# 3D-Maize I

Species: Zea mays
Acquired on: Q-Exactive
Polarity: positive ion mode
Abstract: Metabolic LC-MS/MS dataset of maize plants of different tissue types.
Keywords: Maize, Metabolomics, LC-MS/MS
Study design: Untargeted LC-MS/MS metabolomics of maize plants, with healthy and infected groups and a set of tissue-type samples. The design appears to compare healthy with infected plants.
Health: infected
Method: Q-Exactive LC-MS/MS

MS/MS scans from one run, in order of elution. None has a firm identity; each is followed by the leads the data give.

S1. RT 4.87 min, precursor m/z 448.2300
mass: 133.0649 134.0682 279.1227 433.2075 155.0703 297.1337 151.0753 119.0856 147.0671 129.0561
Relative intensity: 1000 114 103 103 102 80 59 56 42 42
Fragments with one fitting formula: 155.0703 C8H11O3+, 119.0856 C9H11+. Formula: undetermined. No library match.

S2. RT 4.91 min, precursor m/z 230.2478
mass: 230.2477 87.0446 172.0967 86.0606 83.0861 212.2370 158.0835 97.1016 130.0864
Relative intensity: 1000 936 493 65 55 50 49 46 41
Ion formula probably C14H32NO+. The call may need more than this one scan. Much of the strong signal is not assigned to this ion.

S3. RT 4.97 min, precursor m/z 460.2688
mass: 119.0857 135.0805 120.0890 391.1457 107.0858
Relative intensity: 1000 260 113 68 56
Likely formula C26H34O6 ([M+NH4]+, ion C26H38NO6+). A better scan would help confirm this.
Assigned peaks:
  107.0858: C8H11+
  119.0857: C9H11+
  135.0805: C9H11O+

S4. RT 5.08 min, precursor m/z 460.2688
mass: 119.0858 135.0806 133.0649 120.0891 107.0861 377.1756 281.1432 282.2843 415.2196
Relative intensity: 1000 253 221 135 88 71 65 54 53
Likely formula C26H34O6 ([M+NH4]+, ion C26H38NO6+). A better scan would help confirm this.
Assigned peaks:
  107.0861: C8H11+
  119.0858: C9H11+
  133.0649: C9H9O+
  135.0806: C9H11O+

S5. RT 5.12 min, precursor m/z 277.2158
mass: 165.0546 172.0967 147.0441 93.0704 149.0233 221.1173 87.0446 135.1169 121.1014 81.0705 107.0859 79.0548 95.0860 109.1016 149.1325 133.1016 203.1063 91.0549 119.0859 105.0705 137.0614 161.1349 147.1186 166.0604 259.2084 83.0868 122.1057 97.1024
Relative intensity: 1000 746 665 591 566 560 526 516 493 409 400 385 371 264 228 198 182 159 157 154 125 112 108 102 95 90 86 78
Fragments with one fitting formula: 149.1325 C11H17+, 135.1169 C10H15+, 133.1016 C10H13+, 121.1014 C9H13+, 119.0859 C9H11+, 109.1016 C8H13+, 107.0859 C8H11+, 105.0705 C8H9+, 95.0860 C7H11+, 93.0704 C7H9+, 91.0549 C7H7+, 87.0446 C4H7O2+, 81.0705 C6H9+, 79.0548 C6H7+. Formula: undetermined. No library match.

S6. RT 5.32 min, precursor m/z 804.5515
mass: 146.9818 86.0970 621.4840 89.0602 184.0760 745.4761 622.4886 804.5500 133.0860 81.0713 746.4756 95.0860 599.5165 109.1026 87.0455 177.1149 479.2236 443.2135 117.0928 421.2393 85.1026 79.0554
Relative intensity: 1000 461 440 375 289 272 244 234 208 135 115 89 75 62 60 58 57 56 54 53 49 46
Ion formula probably C44H80NNaO8P+.
Assigned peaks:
  79.0554: C6H7+
  86.0970: C5H12N+
  95.0860: C7H11+
  146.9818: C2H5NaO4P+
  184.0760: C12H10NO+
  421.2393: C27H33O4+
  746.4756: C40H70NNaO8P+ (loss of C4H10)
  804.5500: C44H80NNaO8P+ (precursor)

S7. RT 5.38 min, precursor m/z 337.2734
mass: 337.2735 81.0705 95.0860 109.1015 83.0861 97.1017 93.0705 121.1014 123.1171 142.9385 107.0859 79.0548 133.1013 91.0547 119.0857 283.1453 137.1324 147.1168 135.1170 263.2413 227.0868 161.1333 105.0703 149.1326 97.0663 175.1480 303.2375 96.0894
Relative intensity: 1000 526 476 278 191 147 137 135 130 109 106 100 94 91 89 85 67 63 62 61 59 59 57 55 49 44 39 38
Tentatively the lipid MG 18:2 (C21H38O4, [M+H-H2O]+).
Assigned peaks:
  79.0548: C6H7+
  81.0705: C6H9+
  83.0861: C6H11+
  91.0547: C7H7+
  93.0705: C7H9+
  95.0860: C7H11+
  97.1017: C7H13+
  105.0703: C8H9+
  107.0859: C8H11+
  109.1015: C8H13+
  119.0857: C9H11+
  121.1014: C9H13+
  123.1171: C9H15+
  133.1013: C10H13+
  135.1170: C10H15+
  137.1324: C10H17+
  147.1168: C11H15+ (loss of C10H22O3)
  149.1326: C11H17+ (loss of C10H20O3)
  161.1333: C12H17+ (loss of C9H20O3)
  175.1480: C13H19+ (loss of C8H18O3)
  337.2735: C21H37O3+ (precursor)

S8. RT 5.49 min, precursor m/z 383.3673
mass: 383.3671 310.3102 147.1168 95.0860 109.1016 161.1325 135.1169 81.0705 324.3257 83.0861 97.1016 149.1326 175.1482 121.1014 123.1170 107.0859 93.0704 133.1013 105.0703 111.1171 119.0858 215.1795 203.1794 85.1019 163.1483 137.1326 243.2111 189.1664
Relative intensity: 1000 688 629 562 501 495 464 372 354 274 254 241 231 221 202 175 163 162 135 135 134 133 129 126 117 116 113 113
Composition C28H47+; not identified further.
Possible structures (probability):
  Campesterol, CC(C)C(C)CCC(C)C1CCC2C3CC=C4CC(O)CCC4(C)C3CCC12C as [M+H-H2O]+: 0.26
  6alpha-hydroxycampestanol, CC(C)C(C)CCC(C)C1CCC2C3CC(O)C4CC(O)CCC4(C)C3CCC12C as [M+H-2H2O]+: 0.04
  not listed: 0.70
Assigned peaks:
  81.0705: C6H9+
  83.0861: C6H11+
  85.1019: C6H13+
  93.0704: C7H9+
  95.0860: C7H11+
  97.1016: C7H13+
  105.0703: C8H9+
  107.0859: C8H11+
  109.1016: C8H13+
  111.1171: C8H15+
  119.0858: C9H11+
  121.1014: C9H13+
  123.1170: C9H15+
  133.1013: C10H13+
  135.1169: C10H15+
  137.1326: C10H17+
  147.1168: C11H15+
  149.1326: C11H17+
  161.1325: C12H17+
  163.1483: C12H19+
  175.1482: C13H19+
  203.1794: C15H23+ (loss of C13H24)
  215.1795: C16H23+ (loss of C12H24)
  243.2111: C18H27+ (loss of C10H20)
  383.3671: C28H47+ (precursor)

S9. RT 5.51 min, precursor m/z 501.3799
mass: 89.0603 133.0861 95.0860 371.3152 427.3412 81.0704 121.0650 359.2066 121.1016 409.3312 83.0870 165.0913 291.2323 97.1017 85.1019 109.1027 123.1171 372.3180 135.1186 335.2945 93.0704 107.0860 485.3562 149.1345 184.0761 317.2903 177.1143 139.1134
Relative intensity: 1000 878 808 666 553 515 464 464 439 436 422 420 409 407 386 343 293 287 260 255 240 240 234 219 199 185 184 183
Fragments with one fitting formula: 133.0861 C6H13O3+, 123.1171 C9H15+, 121.1016 C9H13+, 121.0650 C8H9O+, 107.0860 C8H11+, 97.1017 C7H13+, 95.0860 C7H11+, 93.0704 C7H9+, 89.0603 C4H9O2+, 85.1019 C6H13+, 81.0704 C6H9+. Candidate ion formulas, none certain: C28H53O7+ 0.37. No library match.

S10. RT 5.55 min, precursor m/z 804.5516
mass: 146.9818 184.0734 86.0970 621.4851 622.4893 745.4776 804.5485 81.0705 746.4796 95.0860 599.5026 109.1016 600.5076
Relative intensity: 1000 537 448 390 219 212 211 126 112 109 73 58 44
Likely formula C44H80NO8P ([M+Na]+, ion C44H80NNaO8P+). Class: Glycerophospholipids.
Assigned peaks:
  81.0705: C6H9+
  86.0970: C5H12N+
  95.0860: C7H11+
  109.1016: C8H13+
  146.9818: C2H5NaO4P+
  745.4776: C41H71NaO8P+ (loss of C3H9N)
  804.5485: C44H80NNaO8P+ (precursor)

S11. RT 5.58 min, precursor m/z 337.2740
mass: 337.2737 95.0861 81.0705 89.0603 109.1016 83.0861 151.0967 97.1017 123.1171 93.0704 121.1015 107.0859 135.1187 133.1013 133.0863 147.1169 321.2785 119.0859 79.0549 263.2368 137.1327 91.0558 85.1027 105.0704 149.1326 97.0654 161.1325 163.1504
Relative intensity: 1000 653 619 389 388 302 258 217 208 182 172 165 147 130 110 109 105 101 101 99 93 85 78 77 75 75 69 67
Tentatively the lipid MG 18:2 (C21H38O4, [M+H-H2O]+).
Assigned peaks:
  79.0549: C6H7+
  81.0705: C6H9+
  83.0861: C6H11+
  93.0704: C7H9+
  95.0861: C7H11+
  97.0654: C6H9O+
  97.1017: C7H13+
  105.0704: C8H9+
  107.0859: C8H11+
  109.1016: C8H13+
  119.0859: C9H11+
  121.1015: C9H13+
  123.1171: C9H15+
  133.1013: C10H13+
  137.1327: C10H17+
  147.1169: C11H15+ (loss of C10H22O3)
  149.1326: C11H17+ (loss of C10H20O3)
  161.1325: C12H17+ (loss of C9H20O3)
  263.2368: C18H31O+ (loss of C3H6O2)
  337.2737: C21H37O3+ (precursor)

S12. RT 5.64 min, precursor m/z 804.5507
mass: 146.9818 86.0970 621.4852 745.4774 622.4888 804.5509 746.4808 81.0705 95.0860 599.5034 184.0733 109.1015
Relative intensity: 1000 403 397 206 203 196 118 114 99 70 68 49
Tentatively the lipid PC 36:4 (C44H80NO8P, [M+Na]+).
Assigned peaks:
  81.0705: C6H9+
  86.0970: C5H12N+
  95.0860: C7H11+
  109.1015: C8H13+
  146.9818: C2H5NaO4P+
  745.4774: C41H71NaO8P+ (loss of C3H9N)
  804.5509: C44H80NNaO8P+ (precursor)

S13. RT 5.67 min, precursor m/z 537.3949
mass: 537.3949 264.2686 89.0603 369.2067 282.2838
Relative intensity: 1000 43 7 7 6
Ion formula probably C35H53O4+. A better scan would help confirm this.

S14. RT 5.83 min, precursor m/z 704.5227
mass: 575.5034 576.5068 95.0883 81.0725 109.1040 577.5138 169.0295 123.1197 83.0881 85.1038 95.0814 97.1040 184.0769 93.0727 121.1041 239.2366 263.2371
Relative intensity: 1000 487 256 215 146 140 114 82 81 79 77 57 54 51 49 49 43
Tentatively CCCCC=CCC=CCCCCCCCC(=O)OC(COC(=O)CCCCCCCCCCCCCCCC)COP(=O)(O)OC or a related isomer (C38H71O8P, [M+NH4]+). A better scan would help confirm this.
Possible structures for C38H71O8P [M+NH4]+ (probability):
  CCCCCC=CCC=CCCCCCCCC(=O)OC(COC(=O)CCCCCCCCCCCCCCC)COP(=O)(O)OC: 0.27
  CCCCC=CCC=CCCCCCCCC(=O)OC(COC(=O)CCCCCCCCCCCCCCCC)COP(=O)(O)OC: 0.04
  not listed: 0.69
Assigned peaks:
  184.0769: C12H10NO+
  239.2366: C16H31O+
  263.2371: C18H31O+
  575.5034: C37H67O4+ (loss of CH8NO4P)

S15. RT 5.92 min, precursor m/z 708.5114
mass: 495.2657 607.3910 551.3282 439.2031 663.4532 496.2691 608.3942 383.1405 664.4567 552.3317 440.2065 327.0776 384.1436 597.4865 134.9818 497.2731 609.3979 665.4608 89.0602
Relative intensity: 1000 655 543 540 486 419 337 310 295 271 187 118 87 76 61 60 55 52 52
Losses from the precursor: C2H7N to 663.4532. Fragments with one fitting formula: 89.0602 C4H9O2+. Formula: undetermined. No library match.

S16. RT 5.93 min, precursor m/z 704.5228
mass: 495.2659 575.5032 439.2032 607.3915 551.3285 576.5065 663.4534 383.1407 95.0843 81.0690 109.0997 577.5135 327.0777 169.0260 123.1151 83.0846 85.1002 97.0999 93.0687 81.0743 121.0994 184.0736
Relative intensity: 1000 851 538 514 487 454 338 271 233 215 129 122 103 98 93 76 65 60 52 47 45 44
Composition C38H75NO8P+; not identified further. A better scan would help confirm this. Much of the strong signal is not assigned to this ion.

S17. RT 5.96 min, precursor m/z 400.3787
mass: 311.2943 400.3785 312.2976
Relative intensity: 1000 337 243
Tentatively 2-hydroxyethyl-dimethyl-(2-octadecanoyloxyethyl)azanium, CCCCCCCCCCCCCCCCCC(=O)OCC[N+](C)(C)CCO or a related isomer (C24H50NO3, [M]+).
Possible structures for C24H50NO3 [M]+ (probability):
  2-hydroxyethyl-dimethyl-(2-octadecanoyloxyethyl)azanium, CCCCCCCCCCCCCCCCCC(=O)OCC[N+](C)(C)CCO: 0.59
  not listed: 0.41
Assigned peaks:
  311.2943: C20H39O2+ (loss of C4H11NO)
  400.3785: C24H50NO3+ (precursor)

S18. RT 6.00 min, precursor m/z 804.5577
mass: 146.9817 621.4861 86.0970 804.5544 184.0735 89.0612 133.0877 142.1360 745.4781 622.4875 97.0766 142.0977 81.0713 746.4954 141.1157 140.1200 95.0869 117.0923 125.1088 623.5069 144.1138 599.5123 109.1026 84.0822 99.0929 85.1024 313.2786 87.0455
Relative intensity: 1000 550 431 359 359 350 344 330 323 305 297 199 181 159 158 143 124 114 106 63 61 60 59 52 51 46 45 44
Ion formula probably C46H79NO8P+. A better scan would help confirm this.

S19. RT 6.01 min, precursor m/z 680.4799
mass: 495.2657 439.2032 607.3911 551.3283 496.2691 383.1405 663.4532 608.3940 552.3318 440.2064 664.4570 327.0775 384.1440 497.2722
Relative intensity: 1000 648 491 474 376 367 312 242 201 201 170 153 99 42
[M+NH4]+ of C42H63O4P, probably Tris(2,4-di-tert-butylphenyl)phosphate, CC(C)(C)c1ccc(OP(=O)(Oc2ccc(C(C)(C)C)cc2C(C)(C)C)Oc2ccc(C(C)(C)C)cc2C(C)(C)C)c(C(C)(C)C)c1. Class: Organic phosphoric acids and derivatives.
Possible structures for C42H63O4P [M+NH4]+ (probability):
  Tris(2,4-di-tert-butylphenyl)phosphate, CC(C)(C)c1ccc(OP(=O)(Oc2ccc(C(C)(C)C)cc2C(C)(C)C)Oc2ccc(C(C)(C)C)cc2C(C)(C)C)c(C(C)(C)C)c1: 0.86
  not listed: 0.14
Assigned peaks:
  327.0775: C18H16O4P+
  383.1405: C22H24O4P+
  439.2032: C26H32O4P+
  495.2657: C30H40O4P+ (loss of C12H27N)
  551.3283: C34H48O4P+ (loss of C8H19N)
  607.3911: C38H56O4P+ (loss of C4H11N)
  663.4532: C42H64O4P+ (loss of NH3)
